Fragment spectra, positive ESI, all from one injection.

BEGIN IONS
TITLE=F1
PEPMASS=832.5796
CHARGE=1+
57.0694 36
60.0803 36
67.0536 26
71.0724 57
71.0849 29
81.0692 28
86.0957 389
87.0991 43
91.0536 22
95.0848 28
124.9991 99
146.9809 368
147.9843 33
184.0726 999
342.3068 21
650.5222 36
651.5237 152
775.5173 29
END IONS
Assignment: Best ion formula, uncertain: C46H84NNaO8P+. Observed at 941 s.
Assigned peaks: m/z 146.9809 C2H5NaO4P+ | m/z 86.0957 C5H12N+

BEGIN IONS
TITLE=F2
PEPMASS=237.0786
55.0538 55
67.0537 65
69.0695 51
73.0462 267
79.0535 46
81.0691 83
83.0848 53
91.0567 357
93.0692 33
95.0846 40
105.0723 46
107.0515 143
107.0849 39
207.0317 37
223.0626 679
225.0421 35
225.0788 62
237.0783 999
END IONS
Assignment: Reads as siloxane background ion. Observed at 942 s.

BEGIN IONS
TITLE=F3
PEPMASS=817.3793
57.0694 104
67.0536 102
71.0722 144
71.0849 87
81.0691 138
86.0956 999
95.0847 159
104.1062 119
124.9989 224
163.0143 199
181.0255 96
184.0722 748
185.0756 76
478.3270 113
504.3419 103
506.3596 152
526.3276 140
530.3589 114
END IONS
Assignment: Small ions: 104.1062 C5H14NO+, 95.0847 C7H11+, 86.0956 C5H12N+, 81.0691 C6H9+, 71.0849 C5H11+, 67.0536 C5H7+, 57.0694 C4H9+. No confident formula. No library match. Observed at 943 s.

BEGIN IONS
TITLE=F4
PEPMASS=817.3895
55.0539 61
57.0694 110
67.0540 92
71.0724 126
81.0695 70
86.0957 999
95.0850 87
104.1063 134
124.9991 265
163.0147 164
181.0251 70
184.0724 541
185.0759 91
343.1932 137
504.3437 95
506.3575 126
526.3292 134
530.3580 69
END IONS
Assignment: Small ions: 104.1063 C5H14NO+, 95.0850 C7H11+, 86.0957 C5H12N+, 81.0695 C6H9+, 67.0540 C5H7+, 57.0694 C4H9+, 55.0539 C4H7+. No confident formula. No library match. Observed at 945 s.

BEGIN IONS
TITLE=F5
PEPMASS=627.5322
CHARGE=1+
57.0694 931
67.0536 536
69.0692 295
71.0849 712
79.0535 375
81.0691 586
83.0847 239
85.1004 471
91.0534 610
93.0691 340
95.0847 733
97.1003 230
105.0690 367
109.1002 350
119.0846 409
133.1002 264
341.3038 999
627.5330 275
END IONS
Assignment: Best ion formula, uncertain: C41H71O4+. Observed at 945 s.
Assigned peaks: m/z 627.5330 C41H71O4+ precursor | m/z 133.1002 C10H13+ | m/z 119.0846 C9H11+ | m/z 109.1002 C8H13+ | m/z 105.0690 C8H9+ | m/z 97.1003 C7H13+ | m/z 95.0847 C7H11+ | m/z 93.0691 C7H9+ | m/z 91.0534 C7H7+ | m/z 85.1004 C6H13+ | m/z 83.0847 C6H11+ | m/z 81.0691 C6H9+ | m/z 79.0535 C6H7+ | m/z 71.0849 C5H11+ | m/z 69.0692 C5H9+ | m/z 67.0536 C5H7+ | m/z 57.0694 C4H9+

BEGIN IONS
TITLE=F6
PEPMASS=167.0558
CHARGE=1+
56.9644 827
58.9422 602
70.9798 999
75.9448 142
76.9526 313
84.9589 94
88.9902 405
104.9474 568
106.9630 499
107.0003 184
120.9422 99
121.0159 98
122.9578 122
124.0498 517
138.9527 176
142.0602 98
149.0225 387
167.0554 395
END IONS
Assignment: C6H7N4O2+; most likely C6H6N4O2 as [M+H]+. No structure assigned. Some main peaks are unassigned, so the spectrum may be mixed. Observed at 946 s.

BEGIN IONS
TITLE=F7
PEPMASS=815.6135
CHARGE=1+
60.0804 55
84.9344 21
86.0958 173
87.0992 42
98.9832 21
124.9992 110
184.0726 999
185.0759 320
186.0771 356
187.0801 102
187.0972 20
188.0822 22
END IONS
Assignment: Small ions: 86.0958 C5H12N+, 60.0804 C3H10N+. No confident formula. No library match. Observed at 947 s.

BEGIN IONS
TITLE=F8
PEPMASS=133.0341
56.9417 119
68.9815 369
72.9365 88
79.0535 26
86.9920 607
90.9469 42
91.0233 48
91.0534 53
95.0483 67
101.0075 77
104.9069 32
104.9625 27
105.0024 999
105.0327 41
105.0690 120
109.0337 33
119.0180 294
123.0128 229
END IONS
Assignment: Reads as magnesium adduct ion (MgC3H9O4+). Observed at 948 s.

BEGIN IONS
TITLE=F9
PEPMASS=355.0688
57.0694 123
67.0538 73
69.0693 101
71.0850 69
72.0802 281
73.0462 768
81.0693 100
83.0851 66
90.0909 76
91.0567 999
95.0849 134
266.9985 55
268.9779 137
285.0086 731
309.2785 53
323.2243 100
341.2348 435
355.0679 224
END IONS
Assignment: Reads as metal adduct ion. Observed at 948 s.

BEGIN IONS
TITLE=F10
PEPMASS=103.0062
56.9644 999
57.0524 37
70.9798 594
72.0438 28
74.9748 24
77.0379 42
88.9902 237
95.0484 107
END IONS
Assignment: Reads as inorganic or metal-containing ion. Observed at 949 s.

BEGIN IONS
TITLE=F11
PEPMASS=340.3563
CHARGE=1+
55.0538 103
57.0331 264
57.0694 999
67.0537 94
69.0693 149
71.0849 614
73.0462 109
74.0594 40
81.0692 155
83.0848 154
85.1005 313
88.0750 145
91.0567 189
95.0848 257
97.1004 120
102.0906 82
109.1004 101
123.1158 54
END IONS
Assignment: C22H46NO+; most likely C22H45NO as [M+H]+. No structure assigned. Observed at 950 s.
Assigned peaks: m/z 123.1158 C9H15+ | m/z 109.1004 C8H13+ | m/z 102.0906 C5H12NO+ | m/z 97.1004 C7H13+ | m/z 95.0848 C7H11+ | m/z 88.0750 C4H10NO+ | m/z 85.1005 C6H13+ | m/z 83.0848 C6H11+ | m/z 81.0692 C6H9+ | m/z 74.0594 C3H8NO+ | m/z 71.0849 C5H11+ | m/z 69.0693 C5H9+ | m/z 67.0537 C5H7+ | m/z 57.0694 C4H9+ | m/z 57.0331 C3H5O+ | m/z 55.0538 C4H7+
Candidates for C22H45NO [M+H]+, with the chance of each: 34% Docosanamide, CCCCCCCCCCCCCCCCCCCCCC(N)=O | 66% other

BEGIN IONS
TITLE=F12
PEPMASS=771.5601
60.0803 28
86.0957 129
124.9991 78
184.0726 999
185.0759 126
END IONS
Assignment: Likely the lipid PC 34:4 (C42H76NO8P, [M+NH4]+). Observed at 950 s.
Assigned peaks: m/z 184.0726 C5H15NO4P+ | m/z 124.9991 C2H6O4P+ | m/z 86.0957 C5H12N+

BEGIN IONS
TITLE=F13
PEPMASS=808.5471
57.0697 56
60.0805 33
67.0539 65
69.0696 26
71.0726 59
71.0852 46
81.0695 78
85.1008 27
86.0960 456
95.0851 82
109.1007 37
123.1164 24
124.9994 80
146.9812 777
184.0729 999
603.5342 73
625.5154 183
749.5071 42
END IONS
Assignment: Small ions: 95.0851 C7H11+, 86.0960 C5H12N+, 81.0695 C6H9+, 67.0539 C5H7+, 57.0697 C4H9+. No confident formula. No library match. Observed at 950 s.

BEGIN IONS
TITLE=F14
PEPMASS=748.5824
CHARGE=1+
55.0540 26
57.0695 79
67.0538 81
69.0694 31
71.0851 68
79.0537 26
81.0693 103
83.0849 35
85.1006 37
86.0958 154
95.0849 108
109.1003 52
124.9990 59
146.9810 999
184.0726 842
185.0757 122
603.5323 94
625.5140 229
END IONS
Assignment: Composition C41H83NO8P+; not identified further. Class: Glycerophospholipids. Observed at 951 s.
Assigned peaks: m/z 625.5140 C34H74O7P+ (C7H9NO lost) | m/z 603.5323 C39H71O4+ (C2H12NO4P lost) | m/z 184.0726 C5H15NO4P+ | m/z 124.9990 C2H6O4P+ | m/z 109.1003 C8H13+ | m/z 95.0849 C7H11+ | m/z 86.0958 C5H12N+ | m/z 81.0693 C6H9+ | m/z 71.0851 C5H11+ | m/z 67.0538 C5H7+ | m/z 57.0695 C4H9+

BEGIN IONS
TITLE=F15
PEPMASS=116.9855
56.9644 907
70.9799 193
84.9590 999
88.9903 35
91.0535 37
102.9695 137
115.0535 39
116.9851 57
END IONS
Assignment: Reads as inorganic or metal-containing ion. Observed at 951 s.

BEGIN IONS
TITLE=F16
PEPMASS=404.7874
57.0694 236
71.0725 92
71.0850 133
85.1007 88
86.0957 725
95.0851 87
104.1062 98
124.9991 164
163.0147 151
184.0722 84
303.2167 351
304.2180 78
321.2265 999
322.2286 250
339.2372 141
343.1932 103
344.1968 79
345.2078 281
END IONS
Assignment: Small ions: 104.1062 C5H14NO+, 95.0851 C7H11+, 86.0957 C5H12N+, 85.1007 C6H13+, 71.0850 C5H11+, 57.0694 C4H9+. No confident formula. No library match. Observed at 952 s.

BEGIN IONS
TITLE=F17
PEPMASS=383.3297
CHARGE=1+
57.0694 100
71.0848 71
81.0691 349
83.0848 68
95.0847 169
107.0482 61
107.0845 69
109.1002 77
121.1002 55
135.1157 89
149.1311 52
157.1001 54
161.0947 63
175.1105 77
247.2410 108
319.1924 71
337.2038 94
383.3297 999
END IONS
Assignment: Tentatively 3,5-cholestadien-7-one, CC(C)CCCC(C)C1CCC2C3C(=O)C=C4C=CCCC4(C)C3CCC12C or a related isomer (C27H42O, [M+H]+). Observed at 953 s.
Assigned peaks: m/z 383.3297 C27H43O+ precursor | m/z 247.2410 C18H31+ (C9H12O lost) | m/z 175.1105 C12H15O+ | m/z 161.0947 C11H13O+ | m/z 157.1001 C12H13+ | m/z 149.1311 C11H17+ | m/z 135.1157 C10H15+ | m/z 121.1002 C9H13+ | m/z 109.1002 C8H13+ | m/z 107.0845 C8H11+ | m/z 107.0482 C7H7O+ | m/z 95.0847 C7H11+ | m/z 83.0848 C6H11+ | m/z 81.0691 C6H9+ | m/z 71.0848 C5H11+ | m/z 57.0694 C4H9+
Candidates for C27H42O [M+H]+, with the chance of each: 41% 3,5-cholestadien-7-one, CC(C)CCCC(C)C1CCC2C3C(=O)C=C4C=CCCC4(C)C3CCC12C | 20% CC(C)CCCC(C)C1CCC2C3=CC=C4CC(=O)CCC4(C)C3CCC21C | 6% CC(C)CCCC(C)C1CCC2C3=CC(=O)C4CC=CCC4(C)C3CCC21C | 33% other

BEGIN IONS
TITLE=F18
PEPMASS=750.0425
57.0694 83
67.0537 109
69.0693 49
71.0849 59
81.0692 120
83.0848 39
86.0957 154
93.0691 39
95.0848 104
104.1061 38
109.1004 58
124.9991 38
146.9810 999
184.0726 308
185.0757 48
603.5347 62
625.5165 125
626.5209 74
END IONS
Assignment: Small ions: 109.1004 C8H13+, 95.0848 C7H11+, 86.0957 C5H12N+, 81.0692 C6H9+, 71.0849 C5H11+, 67.0537 C5H7+, 57.0694 C4H9+. No confident formula. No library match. Observed at 953 s.

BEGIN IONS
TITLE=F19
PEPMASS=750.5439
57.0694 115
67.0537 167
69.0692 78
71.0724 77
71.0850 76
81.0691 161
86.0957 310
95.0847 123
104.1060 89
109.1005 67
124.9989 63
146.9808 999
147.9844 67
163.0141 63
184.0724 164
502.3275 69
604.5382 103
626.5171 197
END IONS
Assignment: Small ions: 109.1005 C8H13+, 104.1060 C5H14NO+, 95.0847 C7H11+, 86.0957 C5H12N+, 81.0691 C6H9+, 71.0850 C5H11+, 69.0692 C5H9+, 67.0537 C5H7+, 57.0694 C4H9+. No confident formula. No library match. Observed at 953 s.

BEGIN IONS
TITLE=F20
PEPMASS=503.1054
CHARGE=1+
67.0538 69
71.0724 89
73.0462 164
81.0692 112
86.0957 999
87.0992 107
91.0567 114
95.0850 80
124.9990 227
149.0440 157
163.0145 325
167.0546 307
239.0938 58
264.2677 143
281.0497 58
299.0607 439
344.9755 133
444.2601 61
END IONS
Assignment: Reads as metal adduct ion. Observed at 954 s.

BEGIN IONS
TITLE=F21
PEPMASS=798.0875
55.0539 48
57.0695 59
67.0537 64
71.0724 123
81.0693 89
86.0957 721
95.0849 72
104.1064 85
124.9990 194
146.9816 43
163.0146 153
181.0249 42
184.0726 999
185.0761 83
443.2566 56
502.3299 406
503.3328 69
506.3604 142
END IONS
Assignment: Small ions: 104.1064 C5H14NO+, 95.0849 C7H11+, 86.0957 C5H12N+, 81.0693 C6H9+, 67.0537 C5H7+, 57.0695 C4H9+. No confident formula. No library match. Observed at 954 s.

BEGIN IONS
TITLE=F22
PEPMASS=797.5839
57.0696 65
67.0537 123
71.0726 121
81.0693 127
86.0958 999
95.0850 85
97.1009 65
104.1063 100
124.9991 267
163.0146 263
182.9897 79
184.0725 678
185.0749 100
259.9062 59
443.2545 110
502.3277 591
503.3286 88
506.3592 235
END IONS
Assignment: Best ion formula, uncertain: C45H83NO8P+. Observed at 955 s.

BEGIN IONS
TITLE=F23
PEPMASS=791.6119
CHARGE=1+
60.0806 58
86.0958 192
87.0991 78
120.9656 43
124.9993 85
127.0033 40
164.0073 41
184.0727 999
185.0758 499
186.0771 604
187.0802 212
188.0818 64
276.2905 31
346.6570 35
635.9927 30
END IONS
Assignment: Small ions: 86.0958 C5H12N+, 60.0806 C3H10N+. No confident formula. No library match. Observed at 955 s.

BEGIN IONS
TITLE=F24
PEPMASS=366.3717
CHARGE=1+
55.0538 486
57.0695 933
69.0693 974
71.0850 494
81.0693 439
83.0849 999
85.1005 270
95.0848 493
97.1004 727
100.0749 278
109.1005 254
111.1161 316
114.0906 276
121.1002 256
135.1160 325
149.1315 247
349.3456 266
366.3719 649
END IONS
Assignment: C24H48NO+; most likely C24H47NO as [M+H]+. No structure assigned. Observed at 956 s.
Assigned peaks: m/z 366.3719 C24H48NO+ precursor | m/z 149.1315 C11H17+ | m/z 135.1160 C10H15+ | m/z 121.1002 C9H13+ | m/z 114.0906 C6H12NO+ | m/z 111.1161 C8H15+ | m/z 109.1005 C8H13+ | m/z 100.0749 C5H10NO+ | m/z 97.1004 C7H13+ | m/z 95.0848 C7H11+ | m/z 85.1005 C6H13+ | m/z 83.0849 C6H11+ | m/z 81.0693 C6H9+ | m/z 71.0850 C5H11+ | m/z 69.0693 C5H9+ | m/z 57.0695 C4H9+ | m/z 55.0538 C4H7+

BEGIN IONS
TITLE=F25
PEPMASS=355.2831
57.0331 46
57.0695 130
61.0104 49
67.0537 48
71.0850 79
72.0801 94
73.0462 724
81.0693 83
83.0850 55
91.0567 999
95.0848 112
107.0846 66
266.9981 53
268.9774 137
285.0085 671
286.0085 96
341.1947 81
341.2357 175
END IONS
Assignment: Reads as siloxane background ion. Observed at 956 s.

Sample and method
Sample origin: Homo sapiens
Instrument: Orbitrap Fusion Lumos
Preparation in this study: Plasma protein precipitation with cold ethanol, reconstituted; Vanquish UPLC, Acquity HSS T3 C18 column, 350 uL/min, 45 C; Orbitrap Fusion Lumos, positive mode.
Material: plasma (NIST RM 8231 suite)
Extract: cold ethanol protein precipitation
Method: C18 HSS T3, positive mode
Group: suite 3 material C
Dataset: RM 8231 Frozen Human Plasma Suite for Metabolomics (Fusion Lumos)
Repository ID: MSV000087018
